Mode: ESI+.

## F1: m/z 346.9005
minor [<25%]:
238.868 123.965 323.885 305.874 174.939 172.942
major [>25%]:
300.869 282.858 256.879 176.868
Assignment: Reads as inorganic or metal-containing ion.

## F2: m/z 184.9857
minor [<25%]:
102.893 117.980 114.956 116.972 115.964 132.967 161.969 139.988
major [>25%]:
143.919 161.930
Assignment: Reads as inorganic or metal-containing ion.

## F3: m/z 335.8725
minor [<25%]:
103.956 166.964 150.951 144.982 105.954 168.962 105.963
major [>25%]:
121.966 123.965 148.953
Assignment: Reads as inorganic or metal-containing ion.

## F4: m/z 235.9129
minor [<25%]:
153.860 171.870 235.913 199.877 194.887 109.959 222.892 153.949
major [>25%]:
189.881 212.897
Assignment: Reads as inorganic or metal-containing ion.

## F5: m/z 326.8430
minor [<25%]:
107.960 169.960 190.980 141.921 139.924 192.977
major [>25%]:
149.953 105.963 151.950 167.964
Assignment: Reads as inorganic or metal-containing ion.

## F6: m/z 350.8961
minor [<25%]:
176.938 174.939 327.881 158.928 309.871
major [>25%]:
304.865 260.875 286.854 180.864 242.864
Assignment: Reads as inorganic or metal-containing ion.

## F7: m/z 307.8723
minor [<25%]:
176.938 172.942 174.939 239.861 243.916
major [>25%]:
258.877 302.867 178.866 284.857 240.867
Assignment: Reads as inorganic or metal-containing ion.

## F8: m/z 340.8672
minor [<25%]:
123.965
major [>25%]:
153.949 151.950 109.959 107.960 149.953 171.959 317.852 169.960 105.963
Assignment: Reads as inorganic or metal-containing ion.

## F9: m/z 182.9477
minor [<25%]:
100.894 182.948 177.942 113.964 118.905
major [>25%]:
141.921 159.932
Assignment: Reads as inorganic or metal-containing ion.

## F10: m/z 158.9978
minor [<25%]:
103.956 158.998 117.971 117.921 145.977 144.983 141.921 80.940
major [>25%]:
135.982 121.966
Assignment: Reads as inorganic or metal-containing ion.

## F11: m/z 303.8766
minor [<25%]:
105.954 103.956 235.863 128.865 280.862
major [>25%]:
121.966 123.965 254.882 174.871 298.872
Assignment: Reads as inorganic or metal-containing ion.

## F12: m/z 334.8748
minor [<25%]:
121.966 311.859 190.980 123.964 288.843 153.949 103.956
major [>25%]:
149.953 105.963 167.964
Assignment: Reads as inorganic or metal-containing ion.

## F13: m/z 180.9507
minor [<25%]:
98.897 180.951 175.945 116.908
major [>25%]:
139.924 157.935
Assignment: Reads as inorganic or metal-containing ion.

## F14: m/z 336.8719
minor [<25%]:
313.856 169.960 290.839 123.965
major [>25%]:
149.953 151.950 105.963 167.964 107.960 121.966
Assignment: Reads as inorganic or metal-containing ion.

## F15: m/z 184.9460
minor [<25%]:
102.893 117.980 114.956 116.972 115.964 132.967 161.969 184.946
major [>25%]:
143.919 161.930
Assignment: Reads as inorganic or metal-containing ion.

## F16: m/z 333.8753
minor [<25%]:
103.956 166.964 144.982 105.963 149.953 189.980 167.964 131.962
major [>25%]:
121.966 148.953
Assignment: Reads as inorganic or metal-containing ion.

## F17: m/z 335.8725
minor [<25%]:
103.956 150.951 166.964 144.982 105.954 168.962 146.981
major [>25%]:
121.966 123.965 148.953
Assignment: Reads as inorganic or metal-containing ion.

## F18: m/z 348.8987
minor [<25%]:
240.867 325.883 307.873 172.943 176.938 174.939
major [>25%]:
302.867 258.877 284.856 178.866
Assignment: Reads as inorganic or metal-containing ion.

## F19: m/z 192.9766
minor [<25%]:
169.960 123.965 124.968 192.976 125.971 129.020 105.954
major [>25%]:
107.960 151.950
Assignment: Probably not a sample metabolite as such: calcium adduct ion, CaC3H4N3O3Na+.

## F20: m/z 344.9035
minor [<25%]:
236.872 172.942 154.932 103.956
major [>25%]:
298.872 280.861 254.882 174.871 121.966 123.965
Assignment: Reads as inorganic or metal-containing ion.

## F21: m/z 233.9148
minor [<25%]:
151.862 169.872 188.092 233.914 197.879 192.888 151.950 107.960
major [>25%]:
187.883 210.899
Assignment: Reads as inorganic or metal-containing ion.

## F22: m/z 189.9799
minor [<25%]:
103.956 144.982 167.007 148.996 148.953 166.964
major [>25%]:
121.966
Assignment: Reads as inorganic or metal-containing ion.

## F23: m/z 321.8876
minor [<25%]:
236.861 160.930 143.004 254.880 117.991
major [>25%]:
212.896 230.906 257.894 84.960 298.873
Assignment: Best ion formula, uncertain: C10H3BrClNNaO3+.

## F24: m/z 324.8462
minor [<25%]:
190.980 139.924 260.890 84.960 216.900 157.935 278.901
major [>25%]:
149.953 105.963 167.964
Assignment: Reads as inorganic or metal-containing ion.

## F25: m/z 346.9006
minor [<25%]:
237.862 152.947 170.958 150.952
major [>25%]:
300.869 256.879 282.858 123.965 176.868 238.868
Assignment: Reads as inorganic or metal-containing ion.

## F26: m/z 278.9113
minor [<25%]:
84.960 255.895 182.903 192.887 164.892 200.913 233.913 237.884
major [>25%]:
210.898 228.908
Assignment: Reads as inorganic or metal-containing ion.

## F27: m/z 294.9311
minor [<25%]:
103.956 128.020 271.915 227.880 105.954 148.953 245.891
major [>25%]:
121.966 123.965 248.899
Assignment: Reads as inorganic or metal-containing ion.

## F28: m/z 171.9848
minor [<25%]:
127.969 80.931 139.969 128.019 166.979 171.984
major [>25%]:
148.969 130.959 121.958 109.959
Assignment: Reads as inorganic or metal-containing ion.

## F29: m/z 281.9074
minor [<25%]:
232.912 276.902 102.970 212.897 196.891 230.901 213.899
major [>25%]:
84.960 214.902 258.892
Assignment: Reads as inorganic or metal-containing ion.

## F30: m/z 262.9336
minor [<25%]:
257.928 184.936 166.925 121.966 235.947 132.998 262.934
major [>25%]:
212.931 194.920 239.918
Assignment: Reads as inorganic or metal-containing ion.

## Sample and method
Instrument: Q Exactive
Method: positive mode, Fe/Cu/Zn infusion
Run type: blank
Project: 06102022 QE pos-mode
Keywords: sponge, metal, halogen
Accession: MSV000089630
